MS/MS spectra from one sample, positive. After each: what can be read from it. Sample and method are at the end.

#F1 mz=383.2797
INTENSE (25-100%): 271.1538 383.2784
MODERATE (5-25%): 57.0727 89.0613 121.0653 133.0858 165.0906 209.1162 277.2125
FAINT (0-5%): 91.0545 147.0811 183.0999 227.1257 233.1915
[M+H]+ of C22H38O5, probably Triton X-45(n=4), CC(C)(C)CC(C)(C)c1ccc(OCCOCCOCCOCCO)cc1. Likely class: Benzene and substituted derivatives. Estimated probability 0.75. Observed at 77 s.
Candidates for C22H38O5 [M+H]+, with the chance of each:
- Triton X-45(n=4), CC(C)(C)CC(C)(C)c1ccc(OCCOCCOCCOCCO)cc1 0.75
- other 0.25
Peak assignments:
- 121.0653: C8H9O+
- 147.0811: C10H11O+
- 165.0906: C10H13O2+
- 271.1538: C14H23O5+ (*c1ccc(OCCOCCOCCOCCO)cc1)
- 383.2784: precursor

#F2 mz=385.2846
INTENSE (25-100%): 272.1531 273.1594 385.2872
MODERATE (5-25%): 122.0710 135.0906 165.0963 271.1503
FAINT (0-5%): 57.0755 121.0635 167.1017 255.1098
Ion formula probably C24H37N2O2+. Estimated probability 0.70. Observed at 77 s.
Candidates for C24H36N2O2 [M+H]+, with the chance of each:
- CCCCCCCCCc1n(CCC)c(C)c[n+]1Cc1ccc(C(=O)[O-])cc1 0.16
- 4-[(3-butyl-2-nonylimidazol-1-ium-1-yl)methyl]benzoate, CCCCCCCCCc1n(CCCC)cc[n+]1Cc1ccc(C(=O)[O-])cc1 0.06
- other 0.78
Peak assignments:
- 272.1531: C16H20N2O2+•
- 273.1594: C16H21N2O2+ (loss of C8H16)
- 385.2872: precursor

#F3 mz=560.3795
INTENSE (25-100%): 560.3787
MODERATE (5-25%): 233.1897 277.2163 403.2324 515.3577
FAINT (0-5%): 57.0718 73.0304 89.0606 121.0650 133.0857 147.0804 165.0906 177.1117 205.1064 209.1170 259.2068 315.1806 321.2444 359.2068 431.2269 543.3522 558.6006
Likely formula C29H50O9 ([M+NH4]+, ion C29H54NO9+). Estimated probability 0.86. Observed at 78 s.
Candidates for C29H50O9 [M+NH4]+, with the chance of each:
- CC(C)(C)CC(C)(C)c1ccc(OCCOCCOCCOCCOCCOCCOCCOC=O)cc1 (in silico) 0.12
- other 0.88
Peak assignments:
- 89.0606: C4H9O2+
- 121.0650: C8H9O+
- 133.0857: C6H13O3+
- 147.0804: C10H11O+
- 165.0906: C10H13O2+
- 177.1117: C8H17O4+
- 205.1064: C9H17O5+
- 209.1170: C12H17O3+
- 233.1897: C16H25O+
- 259.2068: C18H27O+
- 277.2163: C18H29O2+
- 315.1806: C16H27O6+
- 321.2444: C20H33O3+
- 359.2068: C18H31O7+
- 403.2324: C20H35O8+ (loss of C9H19NO)
- 431.2269: C21H35O9+ (loss of C8H19N)
- 515.3577: C28H51O8+ (loss of CH3NO)
- 543.3522: C29H51O9+ (loss of NH3)
- 560.3787: precursor

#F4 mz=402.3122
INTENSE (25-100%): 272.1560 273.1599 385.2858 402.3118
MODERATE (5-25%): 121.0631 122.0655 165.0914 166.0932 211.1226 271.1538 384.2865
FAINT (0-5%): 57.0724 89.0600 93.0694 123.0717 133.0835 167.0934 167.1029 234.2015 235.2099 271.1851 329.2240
Ion formula probably C24H40N3O2+. Estimated probability 0.77. Observed at 79 s.
Peak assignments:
- 93.0694: C7H9+
- 165.0914: C10H13O2+
- 211.1226: C14H15N2+ (loss of C10H25NO2)
- 273.1599: C16H21N2O2+ (loss of C8H19N)
- 385.2858: C24H37N2O2+ (loss of NH3)
- 402.3118: precursor

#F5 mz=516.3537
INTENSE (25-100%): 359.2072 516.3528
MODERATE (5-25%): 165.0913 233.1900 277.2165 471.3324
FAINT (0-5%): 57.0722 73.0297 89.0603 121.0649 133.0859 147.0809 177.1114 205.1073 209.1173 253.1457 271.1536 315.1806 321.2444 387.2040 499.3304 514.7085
Ion formula probably C27H50NO8+. Estimated probability 0.69. Observed at 80 s.
Candidates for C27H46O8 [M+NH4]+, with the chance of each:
- CC(C)(C)CC(C)(C)c1ccc(OCCOCCOCCOCCOCCOCCOC=O)cc1 (in silico) 0.17
- other 0.83
Peak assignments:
- 121.0649: C8H9O+
- 147.0809: C10H11O+
- 165.0913: C10H13O2+
- 209.1173: C12H17O3+
- 233.1900: C16H25O+
- 277.2165: C18H29O2+
- 315.1806: C16H27O6+
- 321.2444: C20H33O3+ (loss of C7H17NO5)
- 359.2072: C18H31O7+ (loss of C9H19NO)
- 471.3324: C26H47O7+ (loss of CH3NO)
- 516.3528: precursor

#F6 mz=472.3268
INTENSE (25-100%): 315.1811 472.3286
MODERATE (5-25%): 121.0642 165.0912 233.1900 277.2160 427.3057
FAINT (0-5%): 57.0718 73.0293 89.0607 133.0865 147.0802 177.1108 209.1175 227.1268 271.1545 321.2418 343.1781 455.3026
Likely formula C25H42O7 ([M+NH4]+, ion C25H46NO7+). Estimated probability 0.90. Observed at 82 s.
Candidates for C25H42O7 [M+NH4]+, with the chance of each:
- CC(C)(C)CC(C)(C)c1ccc(OCCOCCOCCOCCOCCOC=O)cc1 (in silico) 0.19
- CCCCCCCCOCCOCCOCCOCCOCCOc1ccc(C=O)cc1 0.03
- other 0.78
Peak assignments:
- 73.0293: C3H5O2+
- 121.0642: C8H9O+
- 165.0912: C10H13O2+
- 209.1175: C12H17O3+
- 233.1900: C16H25O+
- 277.2160: C18H29O2+ (loss of C7H17NO5)
- 315.1811: C16H27O6+ (loss of C9H19NO)
- 321.2418: C20H33O3+ (loss of C5H13NO4)
- 427.3057: C24H43O6+ (loss of CH3NO)
- 455.3026: C25H43O7+ (loss of NH3)
- 472.3286: precursor

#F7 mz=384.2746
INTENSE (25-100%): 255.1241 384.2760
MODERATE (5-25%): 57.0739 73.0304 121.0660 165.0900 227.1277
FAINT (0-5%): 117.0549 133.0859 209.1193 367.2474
Tentative formulas, best first: C21H38NO5+ 0.53. Under C21H38NO5+: main product ions: 255.1241 C13H19O5+, 227.1277 C12H19O4+. Observed at 84 s.

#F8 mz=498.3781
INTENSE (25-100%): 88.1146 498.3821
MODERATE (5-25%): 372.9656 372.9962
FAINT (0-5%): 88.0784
Ion formula probably C28H52NO6+. Another ion of the same compound would help confirm this. Observed at 88 s.

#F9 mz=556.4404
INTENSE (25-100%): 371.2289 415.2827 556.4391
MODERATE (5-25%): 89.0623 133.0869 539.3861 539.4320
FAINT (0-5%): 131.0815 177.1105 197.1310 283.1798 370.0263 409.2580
Composition C28H62NO9+; not identified further. A better scan would help confirm this. Observed at 88 s.

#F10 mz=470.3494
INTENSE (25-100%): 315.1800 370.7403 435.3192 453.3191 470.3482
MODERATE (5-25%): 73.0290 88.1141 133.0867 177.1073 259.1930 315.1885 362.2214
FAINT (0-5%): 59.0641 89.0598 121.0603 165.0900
Low-mass fragments fit 133.0867 C6H13O3+, 89.0598 C4H9O2+, 73.0290 C3H5O2+. Possible markers: 133.0867 (polyethylene glycol unit). Observed at 92 s.

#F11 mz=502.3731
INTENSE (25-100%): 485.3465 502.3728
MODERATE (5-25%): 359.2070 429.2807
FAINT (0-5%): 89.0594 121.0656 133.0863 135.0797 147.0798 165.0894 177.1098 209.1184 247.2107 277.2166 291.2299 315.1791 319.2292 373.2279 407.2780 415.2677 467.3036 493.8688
Likely formula C27H48O7 ([M+NH4]+, ion C27H52NO7+). Estimated probability 0.87. Observed at 92 s.
Candidates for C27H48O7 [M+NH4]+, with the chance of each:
- CCCCCCC(C)(C)c1ccc(OCCOCCOCCOCCOCCOCCO)cc1 0.13
- CCCCCCCCCc1ccc(OCCOCCOCCOCCOCCOCCO)cc1 0.12
- other 0.75
Peak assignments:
- 121.0656: C8H9O+
- 209.1184: C12H17O3+
- 359.2070: C18H31O7+ (loss of C9H21N)
- 407.2780: C24H39O5+ (loss of C3H13NO2)
- 415.2677: C22H39O7+ (loss of C5H13N)
- 485.3465: C27H49O7+ (loss of NH3)
- 502.3728: precursor

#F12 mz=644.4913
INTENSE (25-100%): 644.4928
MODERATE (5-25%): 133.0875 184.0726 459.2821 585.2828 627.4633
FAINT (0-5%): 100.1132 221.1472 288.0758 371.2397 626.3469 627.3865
Composition C32H70NO11+; not identified further. A better scan would help confirm this. Observed at 96 s.

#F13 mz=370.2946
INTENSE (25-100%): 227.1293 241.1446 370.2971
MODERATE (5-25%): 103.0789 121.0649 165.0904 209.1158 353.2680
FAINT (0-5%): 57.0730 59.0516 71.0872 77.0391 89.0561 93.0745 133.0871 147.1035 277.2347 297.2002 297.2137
Likely formula C21H36O4 ([M+NH4]+, ion C21H40NO4+). A better scan would help confirm this. Estimated probability 0.85. Observed at 97 s.
Candidates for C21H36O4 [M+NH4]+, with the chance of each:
- CCCCCCC(C)(C)c1ccc(OCCOCCOCCO)cc1 0.25
- COCCOCCOCCOc1ccc(C(C)(C)CC(C)(C)C)cc1 0.03
- other 0.72
Peak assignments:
- 121.0649: C8H9O+
- 165.0904: C10H13O2+
- 241.1446: C13H21O4+ (loss of C8H19N)
- 353.2680: C21H37O4+ (loss of NH3)
- 370.2971: precursor

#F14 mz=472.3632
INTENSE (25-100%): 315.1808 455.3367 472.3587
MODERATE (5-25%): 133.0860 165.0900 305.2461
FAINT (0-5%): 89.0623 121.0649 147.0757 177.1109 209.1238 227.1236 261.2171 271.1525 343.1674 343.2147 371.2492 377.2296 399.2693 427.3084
Tentative formulas, best first: C27H46N5O2+ 0.49. Neutral losses: NH3 to 455.3367. Low-mass fragments fit 147.0757 C5H11N2O3+, 121.0649 C8H9O+. Observed at 99 s.

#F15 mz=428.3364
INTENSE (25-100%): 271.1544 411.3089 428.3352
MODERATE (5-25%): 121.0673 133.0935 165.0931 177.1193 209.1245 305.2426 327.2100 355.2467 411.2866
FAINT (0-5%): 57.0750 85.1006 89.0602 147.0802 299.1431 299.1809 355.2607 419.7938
Tentative formulas, best first: C24H46NO5+ 0.94. If right, neutral C24H42O5, [M+NH4]+. Under C24H46NO5+: peaks explained: 411.3089 C24H43O5+, 355.2467 C20H35O5+, 271.1544 C14H23O5+. Observed at 102 s.

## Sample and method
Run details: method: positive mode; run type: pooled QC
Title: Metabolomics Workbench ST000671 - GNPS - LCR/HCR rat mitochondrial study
